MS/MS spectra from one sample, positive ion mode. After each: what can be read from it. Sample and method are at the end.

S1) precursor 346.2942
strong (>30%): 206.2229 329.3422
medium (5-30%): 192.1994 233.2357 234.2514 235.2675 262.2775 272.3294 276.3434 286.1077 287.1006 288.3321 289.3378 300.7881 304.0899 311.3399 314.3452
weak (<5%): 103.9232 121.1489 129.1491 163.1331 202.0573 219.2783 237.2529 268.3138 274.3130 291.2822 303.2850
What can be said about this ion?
Best ion formula, uncertain: C19H40NO4+. Some main peaks are unassigned, so the spectrum may be mixed. Retention time: 27.2 min.

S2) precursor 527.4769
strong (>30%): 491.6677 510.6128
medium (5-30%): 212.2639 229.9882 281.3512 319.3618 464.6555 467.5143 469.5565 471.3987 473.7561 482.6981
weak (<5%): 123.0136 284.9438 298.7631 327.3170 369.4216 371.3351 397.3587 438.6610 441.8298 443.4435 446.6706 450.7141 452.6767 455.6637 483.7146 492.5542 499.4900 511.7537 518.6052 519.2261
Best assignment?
Composition C31H63N2O4+; not identified further. A better scan would help confirm this. Some main peaks are unassigned, so the spectrum may be mixed. Retention time: 28.3 min.

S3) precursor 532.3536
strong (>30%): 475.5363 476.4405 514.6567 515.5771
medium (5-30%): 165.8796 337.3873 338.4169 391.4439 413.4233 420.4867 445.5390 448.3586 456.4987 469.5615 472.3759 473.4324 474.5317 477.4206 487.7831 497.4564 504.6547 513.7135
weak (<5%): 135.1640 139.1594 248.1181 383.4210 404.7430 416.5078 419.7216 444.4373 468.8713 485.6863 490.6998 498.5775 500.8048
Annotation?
Best ion formula, uncertain: C31H51NO4P+. This ion alone may not settle the call. Some main peaks are unassigned, so the spectrum may be mixed. Retention time: 33.3 min.

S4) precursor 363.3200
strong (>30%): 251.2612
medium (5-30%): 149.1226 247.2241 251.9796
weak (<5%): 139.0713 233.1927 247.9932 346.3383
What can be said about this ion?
Formula candidates: C19H43N2O4+ (score 0.15, explains 42%). Retention time: 29.5 min.

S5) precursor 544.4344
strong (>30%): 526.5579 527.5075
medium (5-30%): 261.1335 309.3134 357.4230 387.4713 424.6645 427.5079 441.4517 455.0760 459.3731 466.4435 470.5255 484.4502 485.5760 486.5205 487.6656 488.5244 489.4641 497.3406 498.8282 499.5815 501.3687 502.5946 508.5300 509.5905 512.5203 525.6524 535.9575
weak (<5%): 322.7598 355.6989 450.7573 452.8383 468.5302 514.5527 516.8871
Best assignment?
Best ion formula, uncertain: C34H58NO4+. Retention time: 30.9 min.

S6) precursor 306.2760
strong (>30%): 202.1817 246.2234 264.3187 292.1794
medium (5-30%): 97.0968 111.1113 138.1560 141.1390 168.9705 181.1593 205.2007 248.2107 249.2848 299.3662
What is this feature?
Best ion formula, uncertain: C18H37NNaO+. This ion alone may not settle the call. Some main peaks are unassigned, so the spectrum may be mixed. Retention time: 30.7 min.

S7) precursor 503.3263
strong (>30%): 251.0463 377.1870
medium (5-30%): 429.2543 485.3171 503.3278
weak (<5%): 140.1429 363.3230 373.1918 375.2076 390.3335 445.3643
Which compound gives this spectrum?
Formula candidates: C29H47N2O3S+ (score 0.29, explains 97%). Retention time: 27.1 min.

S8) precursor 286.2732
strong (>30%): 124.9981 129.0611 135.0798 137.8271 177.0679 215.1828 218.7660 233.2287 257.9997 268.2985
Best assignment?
Best ion formula, uncertain: C17H36NO2+. Retention time: 26.4 min.

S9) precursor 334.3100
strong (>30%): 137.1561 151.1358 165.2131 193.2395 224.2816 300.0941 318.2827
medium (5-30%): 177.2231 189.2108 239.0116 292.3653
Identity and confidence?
Best ion formula, uncertain: C22H40NO+. A better scan would help confirm this. Some main peaks are unassigned, so the spectrum may be mixed. Retention time: 29.2 min.

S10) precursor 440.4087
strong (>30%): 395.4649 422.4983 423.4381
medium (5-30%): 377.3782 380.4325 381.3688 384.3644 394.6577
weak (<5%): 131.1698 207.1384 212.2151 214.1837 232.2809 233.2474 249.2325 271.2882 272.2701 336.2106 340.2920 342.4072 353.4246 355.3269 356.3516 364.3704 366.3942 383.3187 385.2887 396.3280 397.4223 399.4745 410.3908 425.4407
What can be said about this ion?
Best ion formula, uncertain: C27H54NO3+. Some main peaks are unassigned, so the spectrum may be mixed. Retention time: 26.7 min.

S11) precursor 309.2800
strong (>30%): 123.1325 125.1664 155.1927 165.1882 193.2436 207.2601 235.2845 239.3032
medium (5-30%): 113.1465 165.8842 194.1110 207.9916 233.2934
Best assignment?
Composition C20H37O2+; not identified further. A better scan would help confirm this. Some main peaks are unassigned, so the spectrum may be mixed. Retention time: 26.7 min.

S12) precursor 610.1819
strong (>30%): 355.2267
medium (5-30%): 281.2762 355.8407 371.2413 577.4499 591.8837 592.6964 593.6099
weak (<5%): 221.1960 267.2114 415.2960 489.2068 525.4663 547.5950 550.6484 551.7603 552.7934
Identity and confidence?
Likely siloxane background ion. A better scan would help confirm this. (p = 0.93). Retention time: 27.1 min.

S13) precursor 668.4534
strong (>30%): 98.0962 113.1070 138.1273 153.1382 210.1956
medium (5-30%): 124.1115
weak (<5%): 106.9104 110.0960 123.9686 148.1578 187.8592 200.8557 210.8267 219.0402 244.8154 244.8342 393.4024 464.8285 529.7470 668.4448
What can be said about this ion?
Low-mass fragments fit 153.1382 C9H17N2+, 138.1273 C9H16N+, 124.1115 C8H14N+, 113.1070 C6H13N2+, 98.0962 C6H12N+. Retention time: 28.2 min.

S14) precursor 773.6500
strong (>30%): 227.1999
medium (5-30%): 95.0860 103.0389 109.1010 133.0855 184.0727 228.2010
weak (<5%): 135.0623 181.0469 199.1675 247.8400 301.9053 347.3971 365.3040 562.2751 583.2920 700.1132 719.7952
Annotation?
Likely the lipid SM 39:1;O2 (C44H89N2O6P, [M+H]+). (p = 0.79). Retention time: 27.8 min.
Fragment ions: 365.3040 C23H41O3+ | 227.1999 C14H27O2+ | 184.0727 C5H15NO4P+ | 109.1010 C8H13+ | 103.0389 C4H7O3+ | 95.0860 C7H11+

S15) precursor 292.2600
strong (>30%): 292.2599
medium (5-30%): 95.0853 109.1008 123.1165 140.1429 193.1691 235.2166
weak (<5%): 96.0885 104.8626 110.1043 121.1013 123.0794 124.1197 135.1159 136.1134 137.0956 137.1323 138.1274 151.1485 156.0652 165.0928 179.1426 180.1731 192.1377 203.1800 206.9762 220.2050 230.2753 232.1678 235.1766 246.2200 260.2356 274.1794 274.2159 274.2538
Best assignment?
Low-mass fragments fit 140.1429 C9H18N+. Retention time: 29.1 min.

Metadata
Sample origin: Homo sapiens
Mass spectrometer: LTQ Orbitrap Velos
Treatment: icMERS-CoV infection
Time: 12 h
Method: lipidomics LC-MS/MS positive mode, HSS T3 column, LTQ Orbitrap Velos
Material: primary human airway epithelial cells
Project: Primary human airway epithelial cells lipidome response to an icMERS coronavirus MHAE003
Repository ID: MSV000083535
